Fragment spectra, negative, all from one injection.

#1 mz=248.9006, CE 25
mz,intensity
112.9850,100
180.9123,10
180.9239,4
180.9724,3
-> Likely inorganic or metal-containing ion. The spectrum may be mixed. Observed at 6.6 min.

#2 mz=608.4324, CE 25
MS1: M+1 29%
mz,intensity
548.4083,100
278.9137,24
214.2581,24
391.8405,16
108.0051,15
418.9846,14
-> Ion formula probably C31H63NO8P-. Observed at 6.6 min.

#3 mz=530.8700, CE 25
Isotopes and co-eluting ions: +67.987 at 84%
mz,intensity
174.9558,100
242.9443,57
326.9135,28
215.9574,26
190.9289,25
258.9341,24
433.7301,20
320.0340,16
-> Likely inorganic or metal-containing ion. Observed at 6.6 min.

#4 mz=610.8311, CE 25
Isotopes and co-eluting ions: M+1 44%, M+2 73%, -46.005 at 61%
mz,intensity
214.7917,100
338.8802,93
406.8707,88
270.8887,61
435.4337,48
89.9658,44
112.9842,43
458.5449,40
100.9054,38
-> Likely inorganic or metal-containing ion. Observed at 6.6 min.

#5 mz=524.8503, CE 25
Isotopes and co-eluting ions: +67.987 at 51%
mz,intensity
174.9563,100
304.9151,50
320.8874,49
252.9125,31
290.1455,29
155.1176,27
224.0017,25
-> Likely inorganic or metal-containing ion. Observed at 6.6 min.

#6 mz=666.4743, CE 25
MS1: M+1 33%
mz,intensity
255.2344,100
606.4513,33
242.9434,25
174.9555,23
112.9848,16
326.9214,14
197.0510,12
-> Probably PC O-25:0, C33H68NO7P, as [M+HCOO]-. Observed at 6.6 min.
Annotated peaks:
- 606.4513 C32H65NO7P- loss of C2H4O2
- 255.2344 C16H31O2-

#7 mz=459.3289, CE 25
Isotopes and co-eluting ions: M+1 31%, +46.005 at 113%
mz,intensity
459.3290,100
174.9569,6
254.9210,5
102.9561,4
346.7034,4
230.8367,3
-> Ion formula probably C32H43O2-. Another ion of the same compound would help confirm this. Observed at 6.6 min.

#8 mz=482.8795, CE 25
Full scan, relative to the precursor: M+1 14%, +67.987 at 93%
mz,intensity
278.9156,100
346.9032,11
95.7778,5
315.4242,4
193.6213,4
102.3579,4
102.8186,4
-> Likely inorganic or metal-containing ion. This scan alone may not settle the call. Observed at 6.7 min.

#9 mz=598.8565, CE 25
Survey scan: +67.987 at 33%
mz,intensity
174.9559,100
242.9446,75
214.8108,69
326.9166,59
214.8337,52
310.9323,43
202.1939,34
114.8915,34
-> Likely inorganic or metal-containing ion. Observed at 6.7 min.

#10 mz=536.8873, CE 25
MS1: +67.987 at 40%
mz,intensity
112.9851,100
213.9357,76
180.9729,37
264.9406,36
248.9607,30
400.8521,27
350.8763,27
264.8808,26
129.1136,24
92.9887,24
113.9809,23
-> Likely inorganic or metal-containing ion. Observed at 6.7 min.

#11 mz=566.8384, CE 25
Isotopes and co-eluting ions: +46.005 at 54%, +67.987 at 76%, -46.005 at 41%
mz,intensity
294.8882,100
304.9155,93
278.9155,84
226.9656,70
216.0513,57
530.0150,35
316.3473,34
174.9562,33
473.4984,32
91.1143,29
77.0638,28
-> Likely inorganic or metal-containing ion. Observed at 6.7 min.

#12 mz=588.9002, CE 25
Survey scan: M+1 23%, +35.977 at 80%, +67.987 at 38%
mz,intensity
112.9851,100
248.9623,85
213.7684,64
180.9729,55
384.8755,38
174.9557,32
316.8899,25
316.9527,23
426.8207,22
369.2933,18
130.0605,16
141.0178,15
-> Likely inorganic or metal-containing ion. Observed at 6.7 min.

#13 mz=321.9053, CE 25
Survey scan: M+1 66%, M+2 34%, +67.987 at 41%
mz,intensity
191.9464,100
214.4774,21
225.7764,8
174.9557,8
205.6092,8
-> Likely inorganic or metal-containing ion. This scan alone may not settle the call. Observed at 6.8 min.

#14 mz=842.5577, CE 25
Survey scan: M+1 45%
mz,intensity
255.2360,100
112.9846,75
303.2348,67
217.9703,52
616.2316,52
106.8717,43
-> Ion formula probably C45H81NO11P-. Much of the strong signal is not assigned to this ion. Observed at 6.8 min.

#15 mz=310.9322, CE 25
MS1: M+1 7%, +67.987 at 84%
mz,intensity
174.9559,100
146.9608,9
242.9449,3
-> Likely inorganic or metal-containing ion. Observed at 6.8 min.

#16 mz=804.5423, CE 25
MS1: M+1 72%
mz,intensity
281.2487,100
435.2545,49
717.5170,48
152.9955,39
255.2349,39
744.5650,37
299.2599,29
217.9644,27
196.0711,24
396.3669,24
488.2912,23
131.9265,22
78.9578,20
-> Probably PS 36:1;O, C42H80NO11P, as [M-H]-. Observed at 6.8 min.

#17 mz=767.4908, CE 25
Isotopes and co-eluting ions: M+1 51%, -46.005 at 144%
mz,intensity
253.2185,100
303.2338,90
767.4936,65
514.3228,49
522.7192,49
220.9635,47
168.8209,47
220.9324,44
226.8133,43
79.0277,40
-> Ion formula probably C42H72O10P-. Observed at 6.8 min.

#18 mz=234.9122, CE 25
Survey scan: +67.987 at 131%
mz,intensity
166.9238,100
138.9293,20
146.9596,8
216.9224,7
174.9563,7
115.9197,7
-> Likely inorganic or metal-containing ion. Observed at 6.8 min.

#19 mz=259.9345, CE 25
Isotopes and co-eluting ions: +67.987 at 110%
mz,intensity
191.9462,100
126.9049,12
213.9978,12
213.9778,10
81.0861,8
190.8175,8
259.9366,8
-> Likely inorganic or metal-containing ion. Observed at 6.9 min.

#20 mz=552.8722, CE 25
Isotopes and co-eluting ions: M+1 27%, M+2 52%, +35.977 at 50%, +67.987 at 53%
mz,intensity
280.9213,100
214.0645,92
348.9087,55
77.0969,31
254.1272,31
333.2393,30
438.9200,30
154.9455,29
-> Likely inorganic or metal-containing ion. This scan alone may not settle the call. Observed at 6.9 min.

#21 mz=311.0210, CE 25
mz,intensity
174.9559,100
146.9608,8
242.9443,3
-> Likely inorganic or metal-containing ion. The spectrum may be mixed. Observed at 6.9 min.

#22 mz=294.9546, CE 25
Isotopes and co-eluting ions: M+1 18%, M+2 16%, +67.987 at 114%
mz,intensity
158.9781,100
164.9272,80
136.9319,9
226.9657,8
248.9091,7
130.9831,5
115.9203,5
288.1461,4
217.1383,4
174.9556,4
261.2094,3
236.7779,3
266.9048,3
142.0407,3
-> Likely inorganic or metal-containing ion. Observed at 6.9 min.

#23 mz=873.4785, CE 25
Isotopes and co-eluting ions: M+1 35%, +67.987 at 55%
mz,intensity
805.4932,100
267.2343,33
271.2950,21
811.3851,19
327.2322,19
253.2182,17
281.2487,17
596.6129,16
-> Ion formula probably C42H75NaO15P-. Another ion of the same compound would help confirm this. Observed at 6.9 min.

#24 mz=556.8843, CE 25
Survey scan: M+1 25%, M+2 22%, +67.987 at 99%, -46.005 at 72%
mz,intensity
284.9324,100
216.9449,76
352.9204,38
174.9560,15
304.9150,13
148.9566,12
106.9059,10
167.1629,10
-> Likely inorganic or metal-containing ion. Observed at 6.9 min.

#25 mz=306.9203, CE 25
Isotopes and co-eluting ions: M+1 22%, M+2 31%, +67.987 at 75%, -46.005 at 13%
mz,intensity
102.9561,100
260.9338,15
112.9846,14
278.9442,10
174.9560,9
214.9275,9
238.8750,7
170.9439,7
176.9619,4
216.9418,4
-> Likely inorganic or metal-containing ion. Observed at 7.1 min.

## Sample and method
Organism or sample type: Homo sapiens
Instrument: ABI Sciex 6600 TripleTOF
Preparation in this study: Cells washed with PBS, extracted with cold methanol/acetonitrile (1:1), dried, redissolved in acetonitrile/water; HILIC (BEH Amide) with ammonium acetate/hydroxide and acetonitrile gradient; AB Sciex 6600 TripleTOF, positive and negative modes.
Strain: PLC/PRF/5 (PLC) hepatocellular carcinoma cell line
Genotype: wild type
Material: Cultured cells
This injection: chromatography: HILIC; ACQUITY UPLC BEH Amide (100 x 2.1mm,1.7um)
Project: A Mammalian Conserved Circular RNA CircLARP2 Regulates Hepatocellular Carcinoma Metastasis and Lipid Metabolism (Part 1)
